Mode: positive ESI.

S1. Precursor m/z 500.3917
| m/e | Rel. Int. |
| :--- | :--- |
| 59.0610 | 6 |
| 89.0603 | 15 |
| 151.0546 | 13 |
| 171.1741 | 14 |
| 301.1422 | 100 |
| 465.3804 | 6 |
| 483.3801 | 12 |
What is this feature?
Small ions: 89.0603 C4H9O2+, 59.0610 C2H7N2+. Possible markers: 89.0603 (polyethylene glycol unit). No confident formula. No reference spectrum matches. Retention 176 s.

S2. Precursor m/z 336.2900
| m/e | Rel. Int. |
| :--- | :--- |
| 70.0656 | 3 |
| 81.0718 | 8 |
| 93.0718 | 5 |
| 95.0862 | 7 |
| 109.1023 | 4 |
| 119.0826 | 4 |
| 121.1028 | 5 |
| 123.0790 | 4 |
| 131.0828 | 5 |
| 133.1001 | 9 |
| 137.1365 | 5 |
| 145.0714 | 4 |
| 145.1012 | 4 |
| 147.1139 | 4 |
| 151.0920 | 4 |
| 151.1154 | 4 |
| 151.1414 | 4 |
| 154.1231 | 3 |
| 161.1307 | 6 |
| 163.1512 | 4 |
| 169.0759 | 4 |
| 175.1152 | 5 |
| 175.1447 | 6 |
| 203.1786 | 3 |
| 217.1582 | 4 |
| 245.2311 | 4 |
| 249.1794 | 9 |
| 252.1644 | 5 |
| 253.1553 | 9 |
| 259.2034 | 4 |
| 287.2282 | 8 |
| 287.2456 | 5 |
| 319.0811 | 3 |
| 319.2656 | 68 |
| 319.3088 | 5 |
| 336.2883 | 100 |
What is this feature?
The ion is C21H38NO2+. This scan alone may not settle the call. Retention 240 s.

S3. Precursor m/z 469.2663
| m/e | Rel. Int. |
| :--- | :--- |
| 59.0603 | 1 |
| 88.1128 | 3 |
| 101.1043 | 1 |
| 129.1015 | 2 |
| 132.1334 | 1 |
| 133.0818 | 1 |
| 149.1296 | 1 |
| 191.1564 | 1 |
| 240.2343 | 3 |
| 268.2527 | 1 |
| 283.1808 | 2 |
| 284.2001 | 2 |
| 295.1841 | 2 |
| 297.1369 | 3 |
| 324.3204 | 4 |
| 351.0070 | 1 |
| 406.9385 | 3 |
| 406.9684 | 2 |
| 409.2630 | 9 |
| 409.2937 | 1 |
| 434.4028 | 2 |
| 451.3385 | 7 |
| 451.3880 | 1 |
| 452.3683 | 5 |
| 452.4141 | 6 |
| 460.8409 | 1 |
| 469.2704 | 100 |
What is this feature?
Small ions: 88.1128 C5H14N+, 59.0603 C2H7N2+. No confident formula. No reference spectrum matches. Retention 224 s.

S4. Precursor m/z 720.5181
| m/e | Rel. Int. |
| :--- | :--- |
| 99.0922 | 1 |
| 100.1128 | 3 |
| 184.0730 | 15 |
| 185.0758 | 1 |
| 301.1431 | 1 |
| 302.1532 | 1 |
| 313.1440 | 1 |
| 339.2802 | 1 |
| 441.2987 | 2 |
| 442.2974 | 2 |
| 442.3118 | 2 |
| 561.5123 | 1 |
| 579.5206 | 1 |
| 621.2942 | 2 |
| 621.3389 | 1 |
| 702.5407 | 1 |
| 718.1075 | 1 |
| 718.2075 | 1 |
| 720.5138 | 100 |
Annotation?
Small ions: 100.1128 C6H14N+, 99.0922 C5H11N2+. No confident formula. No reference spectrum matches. Retention 279 s.

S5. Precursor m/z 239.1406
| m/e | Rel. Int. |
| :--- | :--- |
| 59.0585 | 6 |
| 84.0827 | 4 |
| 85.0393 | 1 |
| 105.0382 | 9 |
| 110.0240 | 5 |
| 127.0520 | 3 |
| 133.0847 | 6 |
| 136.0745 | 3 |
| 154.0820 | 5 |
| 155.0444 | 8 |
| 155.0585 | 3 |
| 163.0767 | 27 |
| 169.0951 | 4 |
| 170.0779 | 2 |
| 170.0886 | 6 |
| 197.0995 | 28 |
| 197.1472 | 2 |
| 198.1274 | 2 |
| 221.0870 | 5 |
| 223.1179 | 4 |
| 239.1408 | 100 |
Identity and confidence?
Small ions: 110.0240 C5H4NO2+, 85.0393 C3H5N2O+. No confident formula. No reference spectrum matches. Retention 265 s.

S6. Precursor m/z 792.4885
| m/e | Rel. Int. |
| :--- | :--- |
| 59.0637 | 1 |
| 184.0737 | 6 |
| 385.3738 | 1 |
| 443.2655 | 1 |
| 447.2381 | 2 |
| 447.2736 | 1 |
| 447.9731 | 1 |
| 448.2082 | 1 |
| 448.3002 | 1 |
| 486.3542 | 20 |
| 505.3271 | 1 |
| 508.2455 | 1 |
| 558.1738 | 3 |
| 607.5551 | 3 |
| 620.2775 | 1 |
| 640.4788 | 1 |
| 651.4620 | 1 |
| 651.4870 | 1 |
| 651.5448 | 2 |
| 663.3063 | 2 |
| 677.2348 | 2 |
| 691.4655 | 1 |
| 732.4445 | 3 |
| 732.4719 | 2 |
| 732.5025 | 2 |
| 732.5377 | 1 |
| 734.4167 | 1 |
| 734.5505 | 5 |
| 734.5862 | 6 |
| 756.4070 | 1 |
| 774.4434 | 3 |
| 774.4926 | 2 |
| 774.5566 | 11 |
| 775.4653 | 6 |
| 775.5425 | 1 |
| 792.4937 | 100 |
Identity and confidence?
Neutral losses: NH3 to 775.4653, C2H4O2 to 732.4719. No confident formula. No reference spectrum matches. Retention 192 s.

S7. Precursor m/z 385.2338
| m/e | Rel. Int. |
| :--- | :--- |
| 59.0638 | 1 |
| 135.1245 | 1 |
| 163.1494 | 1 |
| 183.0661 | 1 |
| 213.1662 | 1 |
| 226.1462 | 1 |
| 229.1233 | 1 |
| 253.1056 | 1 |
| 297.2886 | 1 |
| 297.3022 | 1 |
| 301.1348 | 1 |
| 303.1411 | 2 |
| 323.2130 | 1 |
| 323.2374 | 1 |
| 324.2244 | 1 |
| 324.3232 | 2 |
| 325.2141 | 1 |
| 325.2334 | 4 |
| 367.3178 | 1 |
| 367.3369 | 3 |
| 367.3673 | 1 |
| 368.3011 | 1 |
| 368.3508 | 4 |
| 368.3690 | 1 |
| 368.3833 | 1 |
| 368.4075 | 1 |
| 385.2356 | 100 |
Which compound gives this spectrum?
Tentative composition C22H34NaO4+. This ion alone may not settle the call. Retention 191 s.

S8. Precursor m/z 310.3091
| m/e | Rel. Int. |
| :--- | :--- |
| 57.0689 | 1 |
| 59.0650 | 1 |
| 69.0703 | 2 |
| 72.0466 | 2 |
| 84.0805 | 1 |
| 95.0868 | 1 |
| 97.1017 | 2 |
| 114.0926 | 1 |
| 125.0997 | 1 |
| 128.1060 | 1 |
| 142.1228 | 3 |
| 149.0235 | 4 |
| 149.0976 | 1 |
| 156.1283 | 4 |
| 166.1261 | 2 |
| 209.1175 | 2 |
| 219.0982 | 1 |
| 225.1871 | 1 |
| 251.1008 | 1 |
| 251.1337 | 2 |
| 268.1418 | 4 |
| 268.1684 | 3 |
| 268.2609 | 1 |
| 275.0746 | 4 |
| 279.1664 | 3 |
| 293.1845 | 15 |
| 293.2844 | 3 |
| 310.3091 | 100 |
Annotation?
Neutral losses: NH3 to 293.2844. Small ions: 97.1017 C7H13+, 84.0805 C5H10N+, 69.0703 C5H9+. No confident formula. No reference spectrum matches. Retention 216 s.

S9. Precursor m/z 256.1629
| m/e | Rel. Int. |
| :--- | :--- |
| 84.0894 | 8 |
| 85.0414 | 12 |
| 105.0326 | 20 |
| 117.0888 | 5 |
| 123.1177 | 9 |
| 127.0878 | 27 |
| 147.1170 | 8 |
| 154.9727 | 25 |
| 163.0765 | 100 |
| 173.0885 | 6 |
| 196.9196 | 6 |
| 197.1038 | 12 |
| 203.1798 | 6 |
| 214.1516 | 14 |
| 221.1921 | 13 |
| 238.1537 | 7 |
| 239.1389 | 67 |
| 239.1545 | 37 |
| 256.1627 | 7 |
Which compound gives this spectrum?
Neutral losses: C2H2O to 214.1516. No confident formula. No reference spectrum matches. Retention 180 s.

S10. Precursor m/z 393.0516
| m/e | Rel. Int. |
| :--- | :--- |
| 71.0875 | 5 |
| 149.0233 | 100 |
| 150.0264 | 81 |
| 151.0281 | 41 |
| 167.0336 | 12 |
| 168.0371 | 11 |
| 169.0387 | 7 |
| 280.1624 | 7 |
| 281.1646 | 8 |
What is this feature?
Ranked ion formulas (unconfirmed): C11H13N4O12+ (score 0.15, explains 67%). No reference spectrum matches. Retention 245 s.

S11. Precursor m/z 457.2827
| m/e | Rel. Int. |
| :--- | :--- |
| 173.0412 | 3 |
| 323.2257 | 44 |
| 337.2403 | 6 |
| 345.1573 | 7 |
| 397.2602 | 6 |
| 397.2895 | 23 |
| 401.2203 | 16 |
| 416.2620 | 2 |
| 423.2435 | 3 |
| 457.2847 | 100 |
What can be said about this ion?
Neutral losses: C4H8 to 401.2203, C2H4O2 to 397.2602. No confident formula. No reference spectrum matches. Retention 222 s.

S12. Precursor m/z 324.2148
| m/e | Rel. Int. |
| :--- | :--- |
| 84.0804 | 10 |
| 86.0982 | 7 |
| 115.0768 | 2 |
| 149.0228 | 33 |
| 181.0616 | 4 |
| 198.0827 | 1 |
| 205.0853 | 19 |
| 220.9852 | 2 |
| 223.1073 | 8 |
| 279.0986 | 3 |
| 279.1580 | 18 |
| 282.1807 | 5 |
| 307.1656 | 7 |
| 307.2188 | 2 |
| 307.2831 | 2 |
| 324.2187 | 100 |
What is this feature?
Tentative composition C18H30NO4+. This scan alone may not settle the call. Retention 280 s.
Candidates for C18H26O4 [M+NH4]+, with the chance of each: 0.07 Dipentyl phthalate, CCCCCOC(=O)c1ccccc1C(=O)OCCCCC | 0.04 1-O-butyl 4-O-hexyl benzene-1,4-dicarboxylate, CCCCCCOC(=O)c1ccc(C(=O)OCCCC)cc1 | 0.89 none of these
Assigned peaks: 324.2187 C18H30NO4+ (precursor) | 282.1807 C16H26O4+• | 279.1580 C16H23O4+ loss of C2H7N | 149.0228 C8H5O3+ | 84.0804 C5H10N+

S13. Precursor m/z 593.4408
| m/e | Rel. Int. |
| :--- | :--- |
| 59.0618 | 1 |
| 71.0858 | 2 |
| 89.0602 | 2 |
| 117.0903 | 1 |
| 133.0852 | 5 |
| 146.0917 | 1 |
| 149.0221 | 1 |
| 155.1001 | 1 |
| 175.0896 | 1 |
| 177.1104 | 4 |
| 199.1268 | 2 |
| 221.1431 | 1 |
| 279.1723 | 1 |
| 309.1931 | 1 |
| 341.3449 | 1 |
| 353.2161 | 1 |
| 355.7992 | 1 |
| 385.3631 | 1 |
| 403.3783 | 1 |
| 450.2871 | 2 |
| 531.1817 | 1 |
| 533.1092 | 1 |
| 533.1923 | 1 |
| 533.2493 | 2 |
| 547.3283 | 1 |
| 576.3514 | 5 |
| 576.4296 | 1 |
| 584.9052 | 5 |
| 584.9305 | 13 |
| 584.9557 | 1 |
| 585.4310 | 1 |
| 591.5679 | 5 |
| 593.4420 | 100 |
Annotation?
Tentative composition C35H61O7+. Retention 217 s.

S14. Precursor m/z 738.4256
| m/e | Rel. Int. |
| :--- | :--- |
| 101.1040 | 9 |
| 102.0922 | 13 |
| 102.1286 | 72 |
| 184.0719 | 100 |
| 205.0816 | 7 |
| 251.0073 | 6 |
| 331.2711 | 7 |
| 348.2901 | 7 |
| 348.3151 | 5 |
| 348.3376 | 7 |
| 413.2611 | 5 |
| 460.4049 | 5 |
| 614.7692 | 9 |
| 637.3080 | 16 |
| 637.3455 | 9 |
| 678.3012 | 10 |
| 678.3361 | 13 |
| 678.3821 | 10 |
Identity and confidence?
Small ions: 102.1286 C6H16N+, 102.0922 C5H12NO+. No confident formula. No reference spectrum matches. Retention 208 s.

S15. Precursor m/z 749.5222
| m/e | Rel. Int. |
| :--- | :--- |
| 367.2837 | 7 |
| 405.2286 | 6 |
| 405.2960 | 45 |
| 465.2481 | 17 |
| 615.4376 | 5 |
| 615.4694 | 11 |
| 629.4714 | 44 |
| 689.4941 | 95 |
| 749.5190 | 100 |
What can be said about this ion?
Ranked ion formulas (unconfirmed): C42H74N2O7P+ (score 0.10, explains 88%). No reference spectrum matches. Retention 195 s.

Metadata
Source: Homo sapiens
Material: cells
Time: 24 hours
Genotype: mock
Treatment: BSA-oleic acid
Dose: 200 uM
Medium: delipidated serum DMEM
Strain: HuH-7_Lok
Method: positive mode QTOF
Data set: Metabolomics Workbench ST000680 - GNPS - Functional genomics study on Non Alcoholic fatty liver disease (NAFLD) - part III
